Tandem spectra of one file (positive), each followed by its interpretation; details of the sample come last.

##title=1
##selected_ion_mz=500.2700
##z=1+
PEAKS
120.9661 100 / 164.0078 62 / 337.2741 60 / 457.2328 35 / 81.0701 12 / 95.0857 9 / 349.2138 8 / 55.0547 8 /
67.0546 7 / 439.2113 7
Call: Fragments with one fitting formula: 95.0857 C7H11+, 81.0701 C6H9+, 67.0546 C5H7+. Retention time: 351 s.

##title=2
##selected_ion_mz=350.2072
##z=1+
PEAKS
120.0805 100 C8H10N+ / 86.0964 53 C5H12N+ / 233.1644 43 C14H21N2O+ / 203.1393 10 C9H19N2O3+ / 335.9699 5 / 223.1313 5 / 243.0326 5 / 211.9417 4 /
61.9553 4 / 60.9671 4
Call: Tentatively Phe-Ile-Ala, CCC(C)C(NC(=O)C(N)Cc1ccccc1)C(=O)NC(C)C(=O)O or a related isomer (C18H27N3O4, [M+H]+). Likely class: Polypeptides. Confidence 0.51. Retention time: 146 s.
Chance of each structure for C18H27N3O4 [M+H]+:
- Phe-Ile-Ala, CCC(C)C(NC(=O)C(N)Cc1ccccc1)C(=O)NC(C)C(=O)O, p=0.06
- Leu-Phe-Ala, CC(C)CC(N)C(=O)NC(Cc1ccccc1)C(=O)NC(C)C(=O)O, p=0.06
- Ile-Phe-Ala, CCC(C)C(N)C(=O)NC(Cc1ccccc1)C(=O)NC(C)C(=O)O, p=0.04
- Phe-Ala-Ile, CCC(C)C(NC(=O)C(C)NC(=O)C(N)Cc1ccccc1)C(=O)O, p=0.03
- not listed, p=0.81

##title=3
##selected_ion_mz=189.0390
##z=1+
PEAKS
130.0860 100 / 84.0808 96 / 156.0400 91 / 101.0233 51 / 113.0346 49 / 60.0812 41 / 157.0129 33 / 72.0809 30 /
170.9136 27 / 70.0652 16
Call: Mass differences fit CH4O to 157.0129. Fragments with one fitting formula: 157.0129 C6H5O5+, 113.0346 C4H5N2O2+, 101.0233 C4H5O3+. Retention time: 21 s.

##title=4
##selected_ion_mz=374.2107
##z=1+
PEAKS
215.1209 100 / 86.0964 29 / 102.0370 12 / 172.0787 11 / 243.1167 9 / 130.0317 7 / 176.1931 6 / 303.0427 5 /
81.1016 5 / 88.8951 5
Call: Tentative formulas, best first: C17H32N3O4S+ (score 0.79, explains 71%). Top candidate: [M+H]+ of C17H31N3O4S. If C17H32N3O4S+: main product ions: 243.1167 C11H19N2O2S+, 215.1209 C10H19N2OS+, 172.0787 C8H14NOS+, 130.0317 C5H8NOS+, 102.0370 C4H8NS+, 86.0964 C5H12N+. Retention time: 212 s.

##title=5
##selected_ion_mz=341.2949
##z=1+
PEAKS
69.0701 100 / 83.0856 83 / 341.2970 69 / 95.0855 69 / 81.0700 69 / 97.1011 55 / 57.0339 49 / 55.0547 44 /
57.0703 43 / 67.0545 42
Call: Fragments with one fitting formula: 97.1011 C7H13+, 95.0855 C7H11+, 83.0856 C6H11+, 81.0700 C6H9+, 69.0701 C5H9+, 67.0545 C5H7+, 57.0703 C4H9+, 57.0339 C3H5O+, 55.0547 C4H7+. Retention time: 467 s.

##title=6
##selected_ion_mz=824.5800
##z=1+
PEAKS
184.0730 100 C5H15NO4P+ / 86.0963 60 C5H12N+ / 146.9821 37 / 410.3429 8 / 321.3972 7 / 91.9496 7 / 121.9921 6 / 80.0676 6 /
53.9258 5 / 78.9952 5
Call: Probably PC 38:5;O, C46H82NO9P, as [M+H]+. Confidence 0.80. Retention time: 498 s.

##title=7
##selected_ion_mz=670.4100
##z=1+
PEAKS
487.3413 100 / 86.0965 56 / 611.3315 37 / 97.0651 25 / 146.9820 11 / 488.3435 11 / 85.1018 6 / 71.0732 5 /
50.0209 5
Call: Fragments with one fitting formula: 97.0651 C6H9O+, 86.0965 C5H12N+. Commonly read as 86.0965 (leucine or isoleucine immonium), though other structures fit. Retention time: 448 s.

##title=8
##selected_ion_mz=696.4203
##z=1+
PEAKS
86.0965 100 C5H12N+ / 146.9816 93 C2H5NaO4P+ / 513.3545 66 / 637.3456 29 C32H55NaO9P+ (loss of C3H9N) / 559.4903 6 / 313.6799 6 / 625.1783 6 / 460.2939 6 C25H44NNaO3P+ /
380.6611 5 / 371.7404 5
Call: Best ion formula, uncertain: C35H64NNaO9P+. Retention time: 458 s.

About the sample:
Species: Mus musculus
MS platform: Q Exactive
Sex: female
Method: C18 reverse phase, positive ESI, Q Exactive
Material: adrenal gland
Extract: methanol-water (1:1)
Project: ABX 3D Mouse Plates 17-21
Accession: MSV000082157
